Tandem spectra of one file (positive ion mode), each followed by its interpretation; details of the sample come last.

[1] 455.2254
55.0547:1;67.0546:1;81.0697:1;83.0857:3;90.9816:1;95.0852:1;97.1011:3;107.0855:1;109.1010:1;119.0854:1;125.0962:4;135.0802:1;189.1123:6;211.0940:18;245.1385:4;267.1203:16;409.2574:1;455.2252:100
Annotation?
Assigned ions: 267.1203 C12H20NaO5+, 211.0940 C9H16NaO4+. Tentative composition C21H36NaO9+. It comes off at 4.0 min.

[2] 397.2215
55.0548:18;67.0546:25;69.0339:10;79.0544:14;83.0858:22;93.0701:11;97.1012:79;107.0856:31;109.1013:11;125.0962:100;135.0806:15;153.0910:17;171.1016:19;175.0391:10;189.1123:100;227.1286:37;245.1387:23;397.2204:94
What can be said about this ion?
Tentative composition C21H33O7+. This ion alone may not settle the call. Estimated probability 0.88. It comes off at 3.9 min.

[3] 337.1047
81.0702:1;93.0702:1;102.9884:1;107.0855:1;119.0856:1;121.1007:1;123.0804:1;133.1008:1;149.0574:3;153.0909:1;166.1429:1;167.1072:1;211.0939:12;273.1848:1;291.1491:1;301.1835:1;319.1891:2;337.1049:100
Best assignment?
Tentative composition C18H18NaO5+. This scan alone may not settle the call. It comes off at 4.0 min.

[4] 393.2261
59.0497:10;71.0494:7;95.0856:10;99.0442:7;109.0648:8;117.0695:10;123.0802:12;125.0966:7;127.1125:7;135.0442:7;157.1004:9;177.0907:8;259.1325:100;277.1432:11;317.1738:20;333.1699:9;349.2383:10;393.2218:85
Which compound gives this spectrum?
Tentative formulas, best first: C22H33O6+ (80% of fragment height). By mass alone: 125.0966 C8H13O+, 123.0802 C8H11O+, 117.0695 C9H9+, 109.0648 C7H9O+, 99.0442 C5H7O2+, 95.0856 C7H11+, 71.0494 C4H7O+, 59.0497 C3H7O+. It comes off at 4.0 min.

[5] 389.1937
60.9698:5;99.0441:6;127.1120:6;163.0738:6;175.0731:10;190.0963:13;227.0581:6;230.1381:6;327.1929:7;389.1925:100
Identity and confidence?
Tentative composition C20H30NaO6+. Estimated probability 0.65. It comes off at 4.0 min.

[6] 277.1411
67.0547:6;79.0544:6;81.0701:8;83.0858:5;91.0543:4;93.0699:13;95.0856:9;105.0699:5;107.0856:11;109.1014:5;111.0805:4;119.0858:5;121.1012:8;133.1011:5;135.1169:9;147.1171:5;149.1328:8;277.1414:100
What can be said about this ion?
C14H22NaO4+; most likely C14H22O4 as [M+Na]+. No structure assigned. Estimated probability 0.88. It comes off at 4.1 min.

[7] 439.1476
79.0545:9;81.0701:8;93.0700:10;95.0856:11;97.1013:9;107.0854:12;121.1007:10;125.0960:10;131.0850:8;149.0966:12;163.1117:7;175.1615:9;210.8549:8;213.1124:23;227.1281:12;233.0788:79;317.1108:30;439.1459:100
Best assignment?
Fragment formulas: 317.1108 C14H18N2NaO5+, 233.0788 C11H14NaO4+, 227.1281 C12H19O4+, 213.1124 C11H17O4+, 149.0966 C10H13O+, 107.0854 C8H11+. C21H24N2NaO7+; most likely C21H24N2O7 as [M+Na]+. No structure assigned. Likely class: Benzene and substituted derivatives. Estimated probability 0.82. It comes off at 4.1 min.

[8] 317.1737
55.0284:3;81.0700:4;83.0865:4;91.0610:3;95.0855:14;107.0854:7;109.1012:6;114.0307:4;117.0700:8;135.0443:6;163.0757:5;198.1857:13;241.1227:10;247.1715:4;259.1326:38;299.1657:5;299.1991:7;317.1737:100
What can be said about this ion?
By mass alone: 117.0700 C9H9+, 109.1012 C8H13+, 107.0854 C8H11+, 95.0855 C7H11+, 81.0700 C6H9+. It comes off at 4.0 min.

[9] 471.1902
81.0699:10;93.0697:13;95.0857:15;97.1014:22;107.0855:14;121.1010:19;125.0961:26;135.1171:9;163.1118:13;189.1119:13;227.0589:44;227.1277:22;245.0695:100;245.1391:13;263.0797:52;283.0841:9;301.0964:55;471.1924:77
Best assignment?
By mass alone: 163.1118 C11H15O+, 125.0961 C8H13O+, 121.1010 C9H13+, 107.0855 C8H11+, 97.1014 C7H13+, 95.0857 C7H11+, 93.0697 C7H9+, 81.0699 C6H9+. It comes off at 4.0 min.

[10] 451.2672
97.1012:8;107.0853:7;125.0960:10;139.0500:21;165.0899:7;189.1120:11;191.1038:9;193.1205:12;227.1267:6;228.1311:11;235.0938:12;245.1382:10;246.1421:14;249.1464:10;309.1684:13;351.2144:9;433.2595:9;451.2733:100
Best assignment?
By mass alone: 139.0500 C6H7N2O2+, 125.0960 C8H13O+, 107.0853 C8H11+, 97.1012 C7H13+. It comes off at 3.9 min.

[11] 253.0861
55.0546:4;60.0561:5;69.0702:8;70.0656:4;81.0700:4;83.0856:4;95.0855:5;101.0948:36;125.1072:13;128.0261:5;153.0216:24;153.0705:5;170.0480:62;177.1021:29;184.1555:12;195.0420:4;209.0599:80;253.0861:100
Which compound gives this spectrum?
Assigned ions: 209.0599 C14H9O2+, 153.0705 C12H9+. Tentative composition C16H13O3+. It comes off at 4.0 min.

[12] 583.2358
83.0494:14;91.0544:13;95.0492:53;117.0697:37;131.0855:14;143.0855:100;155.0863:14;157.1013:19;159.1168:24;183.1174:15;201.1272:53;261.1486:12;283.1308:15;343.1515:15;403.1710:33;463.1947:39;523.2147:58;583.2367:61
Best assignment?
Tentative composition C26H40NaO13+. Estimated probability 0.74. It comes off at 4.1 min.

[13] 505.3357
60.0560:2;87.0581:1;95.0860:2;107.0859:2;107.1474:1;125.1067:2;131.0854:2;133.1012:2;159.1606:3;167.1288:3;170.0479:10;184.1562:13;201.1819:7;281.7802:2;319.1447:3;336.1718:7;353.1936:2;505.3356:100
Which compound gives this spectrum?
Composition C24H50NaO9+; not identified further. This ion alone may not settle the call. It comes off at 4.0 min.

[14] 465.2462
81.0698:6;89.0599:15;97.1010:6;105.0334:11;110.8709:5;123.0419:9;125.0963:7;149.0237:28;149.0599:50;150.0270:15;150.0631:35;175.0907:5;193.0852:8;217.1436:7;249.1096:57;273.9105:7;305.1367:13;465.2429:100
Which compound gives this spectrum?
By mass alone: 125.0963 C8H13O+, 97.1010 C7H13+, 89.0599 C4H9O2+, 81.0698 C6H9+. Possible markers: 89.0599 (polyethylene glycol unit). It comes off at 4.2 min.

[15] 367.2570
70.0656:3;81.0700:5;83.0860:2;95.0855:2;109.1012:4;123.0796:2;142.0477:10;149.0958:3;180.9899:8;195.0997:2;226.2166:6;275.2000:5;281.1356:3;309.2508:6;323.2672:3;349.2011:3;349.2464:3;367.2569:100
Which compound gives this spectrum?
Main product ions: 309.2508 C16H34N2NaO2+, 275.2000 C18H27O2+, 226.2166 C14H28NO+, 142.0477 C4H9NNaO3+, 109.1012 C8H13+, 81.0700 C6H9+. Tentative composition C18H36N2NaO4+. Estimated probability 0.54. It comes off at 4.2 min.

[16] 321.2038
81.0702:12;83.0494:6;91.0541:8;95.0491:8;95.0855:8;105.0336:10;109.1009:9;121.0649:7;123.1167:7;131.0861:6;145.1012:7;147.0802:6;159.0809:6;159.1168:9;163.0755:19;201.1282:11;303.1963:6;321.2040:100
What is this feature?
Tentative formulas, best first: C17H30NaO4+ (91% of fragment height). By mass alone: 123.1167 C9H15+, 121.0649 C8H9O+, 109.1009 C8H13+, 95.0855 C7H11+, 95.0491 C6H7O+, 91.0541 C7H7+, 83.0494 C5H7O+, 81.0702 C6H9+. Possible markers: 91.0541 (benzyl or tropylium). It comes off at 4.2 min.

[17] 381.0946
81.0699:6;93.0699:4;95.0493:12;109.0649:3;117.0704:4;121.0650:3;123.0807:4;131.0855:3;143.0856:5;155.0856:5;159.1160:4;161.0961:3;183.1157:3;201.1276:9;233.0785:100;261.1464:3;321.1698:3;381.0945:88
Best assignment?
C19H18NaO7+; most likely C19H18O7 as [M+Na]+. No structure assigned. This scan alone may not settle the call. Estimated probability 0.72. It comes off at 4.1 min.

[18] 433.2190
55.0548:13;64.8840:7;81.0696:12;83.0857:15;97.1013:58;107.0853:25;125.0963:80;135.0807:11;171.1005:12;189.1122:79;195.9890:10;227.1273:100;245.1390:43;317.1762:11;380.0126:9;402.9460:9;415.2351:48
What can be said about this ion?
Tentative formulas, best first: C20H37N2O4S2+ (74% of fragment height); C22H34NaO7+ (71% of fragment height). By mass alone: 135.0807 C9H11O+, 125.0963 C8H13O+, 107.0853 C8H11+, 97.1013 C7H13+, 83.0857 C6H11+, 81.0696 C6H9+, 55.0548 C4H7+. It comes off at 4.0 min.

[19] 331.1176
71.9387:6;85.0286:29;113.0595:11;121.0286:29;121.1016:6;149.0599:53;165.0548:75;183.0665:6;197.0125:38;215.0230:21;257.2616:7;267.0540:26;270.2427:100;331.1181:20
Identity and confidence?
Tentative composition C18H19O6+. This scan alone may not settle the call. Estimated probability 0.81. It comes off at 4.2 min.
Ranked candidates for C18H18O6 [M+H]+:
  O=C(OCCOCCOC(=O)c1ccc(O)cc1)c1ccccc1 (in silico): 0.06
  O=C(OCCOCCOC(=O)c1ccccc1O)c1ccccc1 (in silico): 0.06
  something else: 0.88

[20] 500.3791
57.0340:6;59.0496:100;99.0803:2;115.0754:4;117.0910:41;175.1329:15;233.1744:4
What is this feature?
Peaks explained: 175.1329 C9H19O3+, 117.0910 C6H13O2+, 59.0496 C3H7O+, 57.0340 C3H5O+. Likely PPG (8), CC(O)COC(C)COC(C)COC(C)COC(C)COC(C)COC(C)COC(C)CO (C24H50O9, [M+NH4]+). Likely class: Organooxygen compounds. Estimated probability 0.72. It comes off at 4.0 min.
Ranked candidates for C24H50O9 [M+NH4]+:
  PPG (8), CC(O)COC(C)COC(C)COC(C)COC(C)COC(C)COC(C)COC(C)CO: 0.72
  CC(O)COC(C)COC(C)COC(C)COCC(C)OCC(C)OCC(C)OCC(C)O: 0.06
  something else: 0.22

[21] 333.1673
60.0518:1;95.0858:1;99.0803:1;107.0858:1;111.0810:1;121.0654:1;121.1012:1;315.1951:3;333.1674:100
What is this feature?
Tentative composition C17H26NaO5+. This scan alone may not settle the call. Estimated probability 0.69. It comes off at 4.1 min.

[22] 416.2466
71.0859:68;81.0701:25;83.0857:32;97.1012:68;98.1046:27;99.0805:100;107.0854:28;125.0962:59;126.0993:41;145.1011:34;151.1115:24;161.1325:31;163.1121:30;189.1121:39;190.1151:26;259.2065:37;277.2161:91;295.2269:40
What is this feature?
Peaks explained: 277.2161 C18H29O2+, 99.0805 C6H11O+, 97.1012 C7H13+, 71.0859 C5H11+. C21H38NO5S+; most likely C21H37NO5S as [M+H]+. No structure assigned. Estimated probability 0.78. It comes off at 3.9 min.
Ranked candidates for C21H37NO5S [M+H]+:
  CCCCCC(=O)CC(C=CCCCCCCCC(=O)O)SCC(N)C(=O)O (in silico): 0.07
  CCCCCC(O)C(C=C=CCCCCCCCC(=O)O)SCC(N)C(=O)O (in silico): 0.03
  something else: 0.90

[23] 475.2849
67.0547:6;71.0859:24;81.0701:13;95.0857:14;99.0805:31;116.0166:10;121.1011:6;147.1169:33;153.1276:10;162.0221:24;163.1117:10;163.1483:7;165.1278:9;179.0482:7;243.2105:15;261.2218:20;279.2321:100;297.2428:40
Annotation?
By mass alone: 165.1278 C11H17O+, 163.1117 C11H15O+, 153.1276 C10H17O+, 147.1169 C11H15+, 99.0805 C6H11O+, 95.0857 C7H11+, 81.0701 C6H9+, 71.0859 C5H11+. It comes off at 4.0 min.

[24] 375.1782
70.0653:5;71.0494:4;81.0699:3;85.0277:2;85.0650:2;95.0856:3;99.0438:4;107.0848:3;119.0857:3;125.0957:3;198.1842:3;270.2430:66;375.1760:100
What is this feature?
Tentative composition C19H28NaO6+. This scan alone may not settle the call. It comes off at 4.2 min.

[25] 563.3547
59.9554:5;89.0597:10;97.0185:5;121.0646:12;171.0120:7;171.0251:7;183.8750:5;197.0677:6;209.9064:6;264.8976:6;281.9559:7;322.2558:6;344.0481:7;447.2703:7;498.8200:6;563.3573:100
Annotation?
Tentative composition C30H52NaO8+. This scan alone may not settle the call. It comes off at 4.0 min.

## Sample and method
Sample origin: Homo sapiens
Instrument: Q Exactive
Sample metadata: extract: ethanol-water (1:1); treatment: bacteriophage therapy with antibiotics; method: C18 reverse phase, positive ESI, Q Exactive; time: day 25; clinical group: Staphylococcus aureus device infection; material: skin swab
Dataset: Bacteriophage
MassIVE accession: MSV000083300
